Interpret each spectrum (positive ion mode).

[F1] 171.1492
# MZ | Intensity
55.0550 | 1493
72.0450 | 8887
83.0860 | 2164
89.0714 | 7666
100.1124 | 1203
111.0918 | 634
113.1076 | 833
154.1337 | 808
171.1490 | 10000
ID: Ion C9H19N2O+, likely [M+H]+ of C9H18N2O; structure open. tR 11.2 min.
Peak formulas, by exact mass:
171.1490 precursor
113.1076 C6H13N2+
111.0918 C6H11N2+
100.1124 C6H14N+
89.0714 C3H9N2O+
83.0860 C6H11+
72.0450 C3H6NO+
55.0550 C4H7+
Candidates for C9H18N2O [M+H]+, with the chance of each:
3-Cyclohexyl-1,1-dimethylurea, CN(C)C(=O)NC1CCCCC1, p=27%
other, p=73%

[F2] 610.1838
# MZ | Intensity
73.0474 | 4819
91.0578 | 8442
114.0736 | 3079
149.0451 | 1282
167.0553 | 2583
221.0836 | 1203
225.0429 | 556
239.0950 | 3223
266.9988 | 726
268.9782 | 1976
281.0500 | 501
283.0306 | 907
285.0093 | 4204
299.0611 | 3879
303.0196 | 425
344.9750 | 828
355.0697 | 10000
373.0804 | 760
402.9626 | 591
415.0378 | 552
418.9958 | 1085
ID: Reads as siloxane background ion. tR 11.2 min.

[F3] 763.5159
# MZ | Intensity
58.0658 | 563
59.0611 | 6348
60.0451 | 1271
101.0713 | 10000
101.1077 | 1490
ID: By mass alone: 101.1077 C5H13N2+, 101.0713 C4H9N2O+, 60.0451 C2H6NO+, 59.0611 C2H7N2+, 58.0658 C3H8N+. tR 11.2 min.

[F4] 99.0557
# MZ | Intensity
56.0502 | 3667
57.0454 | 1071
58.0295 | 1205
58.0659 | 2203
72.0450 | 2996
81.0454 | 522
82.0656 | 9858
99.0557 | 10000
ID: Ion C4H7N2O+, likely [M+H]+ of C4H6N2O; structure open. tR 11.2 min.

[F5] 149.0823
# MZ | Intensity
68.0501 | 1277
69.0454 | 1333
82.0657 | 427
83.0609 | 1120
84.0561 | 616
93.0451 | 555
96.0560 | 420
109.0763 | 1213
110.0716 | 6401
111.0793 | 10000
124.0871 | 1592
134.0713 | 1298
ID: Best ion formula, uncertain: C7H9N4+. tR 11.2 min.

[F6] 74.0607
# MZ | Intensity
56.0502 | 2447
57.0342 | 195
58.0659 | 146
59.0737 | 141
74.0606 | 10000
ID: The ion is C3H8NO+. tR 11.2 min.
Peak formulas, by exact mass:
74.0606 precursor
57.0342 C3H5O+
56.0502 C3H6N+
Candidates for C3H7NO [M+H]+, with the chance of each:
N-Methylacetamide, CNC(C)=O, p=17%
Acetone oxime, CC(C)=NO, p=7%
3-methylaziridin-2-ol, CC1NC1O, p=4%
Oxazolidine, C1COCN1, p=3%
other, p=69%

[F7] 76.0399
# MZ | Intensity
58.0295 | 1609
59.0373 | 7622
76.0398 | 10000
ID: Best ion formula, uncertain: C2H6NO2+. tR 11.2 min.
Peak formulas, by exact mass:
76.0398 precursor
58.0295 C2H4NO+
Candidates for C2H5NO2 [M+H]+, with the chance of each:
N,N-dihydroxyethenamine, C=CN(O)O, p=11%
Glycine, NCC(=O)O, p=8%
Nitroethane, CC[N+](=O)[O-], p=6%
2-hydroxyacetamide, NC(=O)CO, p=5%
Acetohydroxamic acid, CC(=O)NO, p=4%
other, p=66%

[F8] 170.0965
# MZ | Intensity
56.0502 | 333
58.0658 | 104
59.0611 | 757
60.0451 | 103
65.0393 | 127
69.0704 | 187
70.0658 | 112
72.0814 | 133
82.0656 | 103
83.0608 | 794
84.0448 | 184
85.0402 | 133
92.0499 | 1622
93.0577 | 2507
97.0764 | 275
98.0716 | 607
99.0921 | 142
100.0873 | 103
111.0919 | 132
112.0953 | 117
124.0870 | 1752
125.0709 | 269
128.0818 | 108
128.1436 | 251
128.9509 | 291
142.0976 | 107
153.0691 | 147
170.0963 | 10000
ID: The ion is C12H12N+. tR 11.3 min.

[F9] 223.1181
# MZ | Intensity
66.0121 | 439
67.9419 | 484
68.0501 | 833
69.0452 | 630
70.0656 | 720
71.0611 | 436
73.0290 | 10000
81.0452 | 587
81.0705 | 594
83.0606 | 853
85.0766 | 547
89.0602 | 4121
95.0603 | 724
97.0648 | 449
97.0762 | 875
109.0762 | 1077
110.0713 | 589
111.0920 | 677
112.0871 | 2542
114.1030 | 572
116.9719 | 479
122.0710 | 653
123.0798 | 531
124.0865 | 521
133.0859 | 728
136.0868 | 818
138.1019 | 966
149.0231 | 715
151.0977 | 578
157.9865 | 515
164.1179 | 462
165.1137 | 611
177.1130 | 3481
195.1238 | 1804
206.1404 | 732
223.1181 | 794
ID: Likely 2-[2-[2-(2-hydroxyethoxy)ethoxy]ethoxy]ethyl formate, O=COCCOCCOCCOCCO (C9H18O6, [M+H]+). tR 11.3 min.
Peak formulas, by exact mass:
223.1181 precursor
195.1238 C8H19O5+
177.1130 C8H17O4+
151.0977 C6H15O4+
133.0859 C6H13O3+
123.0798 C8H11O+
97.0648 C6H9O+
89.0602 C4H9O2+
81.0705 C6H9+
73.0290 C3H5O2+
Candidates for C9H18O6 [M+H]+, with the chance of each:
2-[2-[2-(2-hydroxyethoxy)ethoxy]ethoxy]ethyl formate, O=COCCOCCOCCOCCO, p=75%
other, p=25%

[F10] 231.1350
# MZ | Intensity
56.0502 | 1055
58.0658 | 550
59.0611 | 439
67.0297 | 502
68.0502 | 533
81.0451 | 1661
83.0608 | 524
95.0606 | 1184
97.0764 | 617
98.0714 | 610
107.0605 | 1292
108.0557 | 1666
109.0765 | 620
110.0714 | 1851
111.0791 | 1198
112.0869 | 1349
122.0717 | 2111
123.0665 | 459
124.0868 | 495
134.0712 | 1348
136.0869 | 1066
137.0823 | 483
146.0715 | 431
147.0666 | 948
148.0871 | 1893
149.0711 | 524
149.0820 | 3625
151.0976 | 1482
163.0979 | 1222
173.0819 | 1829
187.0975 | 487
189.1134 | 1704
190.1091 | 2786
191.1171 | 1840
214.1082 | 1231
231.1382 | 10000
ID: Ranked ion formulas (unconfirmed): C11H15N6+ (96% of fragment height). If C11H15N6+: main product ions: 190.1091 C9H12N5+, 189.1134 C10H13N4+, 187.0975 C10H11N4+, 173.0819 C9H9N4+, 163.0979 C8H11N4+, 151.0976 C7H11N4+, 149.0820 C7H9N4+, 148.0871 C8H10N3+, 147.0666 C7H7N4+, 146.0715 C8H8N3+, 137.0823 C6H9N4+, 136.0869 C7H10N3+, 134.0712 C7H8N3+, 124.0868 C6H10N3+, 123.0665 C5H7N4+, 122.0717 C6H8N3+, 112.0869 C5H10N3+, 110.0714 C5H8N3+, 109.0765 C6H9N2+, 108.0557 C5H6N3+, 107.0605 C6H7N2+, 98.0714 C4H8N3+, 97.0764 C5H9N2+, 95.0606 C5H7N2+, 83.0608 C4H7N2+, 81.0451 C4H5N2+, 68.0502 C4H6N+, 67.0297 C3H3N2+, 59.0611 C2H7N2+, 58.0658 C3H8N+, 56.0502 C3H6N+. Precursor loses NH3 to 214.1082. tR 11.4 min.

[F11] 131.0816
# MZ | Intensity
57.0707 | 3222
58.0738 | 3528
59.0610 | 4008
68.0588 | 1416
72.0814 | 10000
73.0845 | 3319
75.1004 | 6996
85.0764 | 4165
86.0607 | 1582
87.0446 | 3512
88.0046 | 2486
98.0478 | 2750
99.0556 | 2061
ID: Ion C5H11N2O2+, likely [M+H]+ of C5H10N2O2; structure open. tR 11.4 min.
Peak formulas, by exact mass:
99.0556 C4H7N2O+
87.0446 C4H7O2+
86.0607 C4H8NO+
85.0764 C4H9N2+
72.0814 C4H10N+
59.0610 C2H7N2+
57.0707 C4H9+

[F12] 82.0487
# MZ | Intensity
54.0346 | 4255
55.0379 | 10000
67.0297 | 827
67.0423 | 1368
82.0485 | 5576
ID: Precursor loses HCN to 55.0379. tR 11.4 min.

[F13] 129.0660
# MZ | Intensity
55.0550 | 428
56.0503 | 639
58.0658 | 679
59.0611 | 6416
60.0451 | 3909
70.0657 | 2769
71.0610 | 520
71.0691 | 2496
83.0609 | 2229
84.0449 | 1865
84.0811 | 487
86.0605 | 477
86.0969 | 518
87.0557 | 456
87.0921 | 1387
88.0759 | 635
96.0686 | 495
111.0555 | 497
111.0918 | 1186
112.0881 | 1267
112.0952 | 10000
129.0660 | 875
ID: The ion is C5H9N2O2+. tR 11.4 min.
Peak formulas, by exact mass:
129.0660 precursor
111.0555 C5H7N2O+
87.0557 C3H7N2O+
86.0605 C4H8NO+
84.0449 C4H6NO+
83.0609 C4H7N2+
71.0610 C3H7N2+
70.0657 C4H8N+
60.0451 C2H6NO+
59.0611 C2H7N2+
58.0658 C3H8N+
56.0503 C3H6N+
55.0550 C4H7+

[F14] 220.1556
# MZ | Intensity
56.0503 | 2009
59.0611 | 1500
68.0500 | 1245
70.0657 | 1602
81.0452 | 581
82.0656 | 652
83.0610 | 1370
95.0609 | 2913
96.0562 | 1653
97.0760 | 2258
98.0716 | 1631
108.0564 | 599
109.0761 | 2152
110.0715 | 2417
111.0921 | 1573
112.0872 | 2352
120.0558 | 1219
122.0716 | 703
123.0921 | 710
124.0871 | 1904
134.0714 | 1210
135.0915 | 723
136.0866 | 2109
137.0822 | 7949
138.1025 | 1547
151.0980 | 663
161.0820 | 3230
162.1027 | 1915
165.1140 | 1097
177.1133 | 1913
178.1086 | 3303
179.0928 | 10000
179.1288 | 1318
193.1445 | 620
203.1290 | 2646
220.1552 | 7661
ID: Best ion formula, uncertain: C11H18N5+. tR 11.4 min.
Peak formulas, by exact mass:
220.1552 precursor
203.1290 C11H15N4+
193.1445 C10H17N4+
179.1288 C9H15N4+
178.1086 C8H12N5+
165.1140 C8H13N4+
162.1027 C9H12N3+
161.0820 C8H9N4+
151.0980 C7H11N4+
138.1025 C7H12N3+
137.0822 C6H9N4+
136.0866 C7H10N3+
135.0915 C8H11N2+
134.0714 C7H8N3+
124.0871 C6H10N3+
123.0921 C7H11N2+
122.0716 C6H8N3+
120.0558 C6H6N3+
112.0872 C5H10N3+
111.0921 C6H11N2+
110.0715 C5H8N3+
109.0761 C6H9N2+
108.0564 C5H6N3+
98.0716 C4H8N3+
97.0760 C5H9N2+
96.0562 C4H6N3+
95.0609 C5H7N2+
83.0610 C4H7N2+
82.0656 C5H8N+
81.0452 C4H5N2+
70.0657 C4H8N+
68.0500 C4H6N+
59.0611 C2H7N2+
56.0503 C3H6N+

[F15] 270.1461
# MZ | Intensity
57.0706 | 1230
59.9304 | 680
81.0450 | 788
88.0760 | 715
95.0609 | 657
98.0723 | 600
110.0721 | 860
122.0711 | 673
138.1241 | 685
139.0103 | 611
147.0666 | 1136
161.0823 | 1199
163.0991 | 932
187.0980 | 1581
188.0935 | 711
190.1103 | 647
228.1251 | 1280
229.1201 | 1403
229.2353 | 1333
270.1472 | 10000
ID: Best ion formula, uncertain: C13H16N7+. This scan alone may not settle the call. tR 11.4 min.
Peak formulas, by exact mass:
270.1472 precursor
229.1201 C11H13N6+
228.1251 C12H14N5+
188.0935 C9H10N5+
187.0980 C10H11N4+
163.0991 C8H11N4+
161.0823 C8H9N4+
147.0666 C7H7N4+
122.0711 C6H8N3+
110.0721 C5H8N3+
98.0723 C4H8N3+
95.0609 C5H7N2+
81.0450 C4H5N2+
57.0706 C4H9+

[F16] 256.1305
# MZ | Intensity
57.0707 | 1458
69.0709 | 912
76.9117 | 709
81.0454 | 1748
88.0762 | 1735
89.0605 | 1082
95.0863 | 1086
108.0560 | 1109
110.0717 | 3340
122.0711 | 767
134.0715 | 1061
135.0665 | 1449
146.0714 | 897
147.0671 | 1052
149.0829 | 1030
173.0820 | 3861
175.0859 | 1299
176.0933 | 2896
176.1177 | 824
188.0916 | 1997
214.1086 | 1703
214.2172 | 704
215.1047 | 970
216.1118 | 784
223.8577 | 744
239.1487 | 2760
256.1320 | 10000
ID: Ion C12H14N7+, likely [M+H]+ of C12H13N7; structure open. This scan alone may not settle the call. tR 11.4 min.
Peak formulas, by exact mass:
256.1320 precursor
216.1118 C10H12N6+•
215.1047 C10H11N6+
214.1086 C11H12N5+
176.0933 C8H10N5+
175.0859 C8H9N5+•
173.0820 C9H9N4+
149.0829 C7H9N4+
147.0671 C7H7N4+
146.0714 C8H8N3+
135.0665 C6H7N4+
134.0715 C7H8N3+
122.0711 C6H8N3+
110.0717 C5H8N3+
108.0560 C5H6N3+
95.0863 C7H11+
81.0454 C4H5N2+
69.0709 C5H9+
57.0707 C4H9+
Candidates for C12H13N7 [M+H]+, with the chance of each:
Nc1cn2ccnc2c(N2CCn3ccnc3C2)n1, p=14%
other, p=86%

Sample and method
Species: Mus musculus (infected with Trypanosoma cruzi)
Acquired on: Q Exactive
Preparation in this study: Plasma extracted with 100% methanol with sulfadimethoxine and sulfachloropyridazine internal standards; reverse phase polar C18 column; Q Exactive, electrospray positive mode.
Latitude and longitude as deposited: 35.19 N, 97.44 W
Material: blood plasma
Method: polar C18, positive mode, Q Exactive
Health: acute Chagas disease
Extract: methanol (100%)
Treatment: vehicle
Dataset: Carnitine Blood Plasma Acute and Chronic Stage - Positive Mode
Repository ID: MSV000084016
